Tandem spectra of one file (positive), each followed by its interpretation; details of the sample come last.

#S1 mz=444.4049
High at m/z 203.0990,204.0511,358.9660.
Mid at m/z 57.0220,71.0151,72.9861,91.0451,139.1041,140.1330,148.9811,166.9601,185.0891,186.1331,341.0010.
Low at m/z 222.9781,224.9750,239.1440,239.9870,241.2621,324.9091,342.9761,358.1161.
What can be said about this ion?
Composition C26H54NO4+; not identified further. This scan alone may not settle the call. Much of the strong signal is not assigned to this ion. Observed at 1.6 min.

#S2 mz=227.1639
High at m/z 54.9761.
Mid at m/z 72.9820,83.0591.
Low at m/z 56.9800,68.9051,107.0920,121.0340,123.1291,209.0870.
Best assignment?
Composition C13H23O3+; not identified further. This scan alone may not settle the call. Much of the strong signal is not assigned to this ion. Observed at 1.6 min.

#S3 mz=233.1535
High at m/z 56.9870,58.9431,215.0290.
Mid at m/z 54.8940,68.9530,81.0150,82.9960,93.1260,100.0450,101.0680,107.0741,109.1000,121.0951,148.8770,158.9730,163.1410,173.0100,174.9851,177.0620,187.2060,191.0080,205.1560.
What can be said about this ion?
Ion formula probably C15H21O2+. Much of the strong signal is not assigned to this ion. Observed at 1.6 min.

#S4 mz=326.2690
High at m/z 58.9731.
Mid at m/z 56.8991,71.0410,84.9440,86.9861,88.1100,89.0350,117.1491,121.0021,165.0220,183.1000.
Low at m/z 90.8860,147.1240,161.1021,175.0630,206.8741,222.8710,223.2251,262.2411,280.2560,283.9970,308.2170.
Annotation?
Ion formula probably C19H36NO3+. Much of the strong signal is not assigned to this ion. Observed at 1.6 min.

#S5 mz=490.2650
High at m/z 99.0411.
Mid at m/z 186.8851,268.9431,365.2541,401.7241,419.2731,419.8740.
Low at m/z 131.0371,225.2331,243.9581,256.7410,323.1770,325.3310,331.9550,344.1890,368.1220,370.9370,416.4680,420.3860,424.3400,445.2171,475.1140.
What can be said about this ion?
Ion formula probably C23H40NO10+. Much of the strong signal is not assigned to this ion. Observed at 1.6 min.

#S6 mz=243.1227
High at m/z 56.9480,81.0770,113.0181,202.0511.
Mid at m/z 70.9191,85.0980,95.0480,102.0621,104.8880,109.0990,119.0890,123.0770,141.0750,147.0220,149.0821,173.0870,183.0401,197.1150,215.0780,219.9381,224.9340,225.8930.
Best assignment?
Ion formula probably C12H19O5+. Another ion of the same compound would help confirm this. Much of the strong signal is not assigned to this ion. Observed at 1.6 min.

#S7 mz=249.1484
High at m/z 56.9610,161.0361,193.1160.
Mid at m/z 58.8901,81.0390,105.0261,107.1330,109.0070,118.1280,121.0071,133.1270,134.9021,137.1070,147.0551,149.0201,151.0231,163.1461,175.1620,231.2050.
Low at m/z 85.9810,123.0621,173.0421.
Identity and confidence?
No annotation. Observed at 1.6 min.

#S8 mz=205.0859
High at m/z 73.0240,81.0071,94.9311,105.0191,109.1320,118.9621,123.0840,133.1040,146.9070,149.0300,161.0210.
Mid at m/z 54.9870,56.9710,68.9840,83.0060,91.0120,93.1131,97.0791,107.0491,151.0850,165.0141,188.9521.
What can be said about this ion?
Ion formula probably C12H13O3+. Much of the strong signal is not assigned to this ion. Observed at 1.6 min.

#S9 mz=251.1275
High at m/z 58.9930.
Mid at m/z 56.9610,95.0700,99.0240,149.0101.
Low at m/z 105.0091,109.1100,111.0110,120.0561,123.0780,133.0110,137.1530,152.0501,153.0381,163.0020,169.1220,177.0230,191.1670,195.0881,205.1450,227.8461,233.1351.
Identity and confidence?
Composition C14H19O4+; not identified further. This scan alone may not settle the call. Much of the strong signal is not assigned to this ion. Observed at 1.6 min.

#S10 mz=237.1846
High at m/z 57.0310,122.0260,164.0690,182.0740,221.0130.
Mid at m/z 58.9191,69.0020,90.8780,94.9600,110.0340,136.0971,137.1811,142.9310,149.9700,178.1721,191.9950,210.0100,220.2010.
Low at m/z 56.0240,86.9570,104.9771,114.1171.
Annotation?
Ion formula probably C15H25O2+. Much of the strong signal is not assigned to this ion. Observed at 1.6 min.

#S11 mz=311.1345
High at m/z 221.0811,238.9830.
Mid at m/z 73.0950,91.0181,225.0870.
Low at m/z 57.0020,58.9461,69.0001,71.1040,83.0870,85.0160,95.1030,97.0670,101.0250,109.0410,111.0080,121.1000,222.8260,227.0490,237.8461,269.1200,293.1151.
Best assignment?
Reads as siloxane background ion. This scan alone may not settle the call. Confidence 0.93. Observed at 1.6 min.

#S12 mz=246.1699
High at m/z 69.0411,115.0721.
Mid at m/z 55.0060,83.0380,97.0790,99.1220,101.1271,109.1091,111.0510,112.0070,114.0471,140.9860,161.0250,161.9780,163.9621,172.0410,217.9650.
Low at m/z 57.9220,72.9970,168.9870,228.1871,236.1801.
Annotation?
Ion formula probably C12H24NO4+. Much of the strong signal is not assigned to this ion. Observed at 1.6 min.

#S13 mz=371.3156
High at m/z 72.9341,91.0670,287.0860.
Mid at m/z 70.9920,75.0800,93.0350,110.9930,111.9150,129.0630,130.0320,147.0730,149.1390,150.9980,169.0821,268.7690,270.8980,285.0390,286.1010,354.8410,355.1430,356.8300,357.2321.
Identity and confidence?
No annotation. Observed at 1.6 min.

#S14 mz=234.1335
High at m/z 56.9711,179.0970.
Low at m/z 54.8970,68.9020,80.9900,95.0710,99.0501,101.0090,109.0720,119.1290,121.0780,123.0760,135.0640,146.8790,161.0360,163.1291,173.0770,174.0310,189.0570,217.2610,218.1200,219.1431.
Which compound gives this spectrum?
Ion formula probably C10H20NO5+. Another ion of the same compound would help confirm this. Much of the strong signal is not assigned to this ion. Observed at 1.6 min.

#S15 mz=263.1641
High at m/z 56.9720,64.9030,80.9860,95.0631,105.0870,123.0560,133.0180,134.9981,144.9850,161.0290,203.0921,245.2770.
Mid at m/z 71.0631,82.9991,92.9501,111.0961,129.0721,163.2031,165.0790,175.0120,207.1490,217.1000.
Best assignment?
Ion formula probably C16H23O3+. Much of the strong signal is not assigned to this ion. Observed at 1.6 min.

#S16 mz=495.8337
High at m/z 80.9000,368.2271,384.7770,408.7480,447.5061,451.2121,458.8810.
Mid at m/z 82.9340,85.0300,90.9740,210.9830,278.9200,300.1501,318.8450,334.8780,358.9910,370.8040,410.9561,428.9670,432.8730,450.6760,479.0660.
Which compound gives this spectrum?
Reads as inorganic or metal-containing ion. Confidence 0.65. Observed at 1.6 min.

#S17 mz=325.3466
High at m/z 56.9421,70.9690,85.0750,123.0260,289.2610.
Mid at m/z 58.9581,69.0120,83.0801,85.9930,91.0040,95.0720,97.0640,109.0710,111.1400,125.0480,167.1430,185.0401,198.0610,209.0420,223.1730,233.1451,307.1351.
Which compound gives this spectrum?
Unassigned. Observed at 1.6 min.

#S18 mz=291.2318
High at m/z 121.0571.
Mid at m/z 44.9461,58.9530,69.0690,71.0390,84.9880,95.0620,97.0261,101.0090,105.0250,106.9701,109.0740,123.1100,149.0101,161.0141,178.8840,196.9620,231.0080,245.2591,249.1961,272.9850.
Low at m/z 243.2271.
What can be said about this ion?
Ion formula probably C19H31O2+. Much of the strong signal is not assigned to this ion. Observed at 1.6 min.

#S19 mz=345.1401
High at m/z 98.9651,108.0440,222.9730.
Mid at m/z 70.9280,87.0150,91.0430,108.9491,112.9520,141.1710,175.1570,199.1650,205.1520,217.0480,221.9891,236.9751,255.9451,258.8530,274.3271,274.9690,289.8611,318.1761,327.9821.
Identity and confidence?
Unknown. Observed at 1.6 min.

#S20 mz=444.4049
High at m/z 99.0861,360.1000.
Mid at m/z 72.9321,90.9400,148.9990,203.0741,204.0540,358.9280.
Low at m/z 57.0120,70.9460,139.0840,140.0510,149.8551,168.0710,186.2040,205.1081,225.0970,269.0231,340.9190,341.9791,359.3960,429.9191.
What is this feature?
Composition C26H54NO4+; not identified further. This scan alone may not settle the call. Much of the strong signal is not assigned to this ion. Observed at 1.6 min.

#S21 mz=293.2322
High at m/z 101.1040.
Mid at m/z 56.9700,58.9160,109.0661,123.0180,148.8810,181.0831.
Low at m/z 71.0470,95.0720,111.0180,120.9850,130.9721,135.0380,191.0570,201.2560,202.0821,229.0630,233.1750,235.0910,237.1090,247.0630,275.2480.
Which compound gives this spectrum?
Unknown. Observed at 1.6 min.

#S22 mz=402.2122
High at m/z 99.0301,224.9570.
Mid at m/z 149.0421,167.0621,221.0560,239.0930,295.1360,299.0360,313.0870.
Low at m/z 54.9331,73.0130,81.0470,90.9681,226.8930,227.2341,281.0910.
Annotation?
Reads as siloxane background ion. This scan alone may not settle the call. Confidence 0.93. Observed at 1.6 min.

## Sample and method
Organism: Homo sapiens
Instrument: Orbitrap Eclipse
Sample: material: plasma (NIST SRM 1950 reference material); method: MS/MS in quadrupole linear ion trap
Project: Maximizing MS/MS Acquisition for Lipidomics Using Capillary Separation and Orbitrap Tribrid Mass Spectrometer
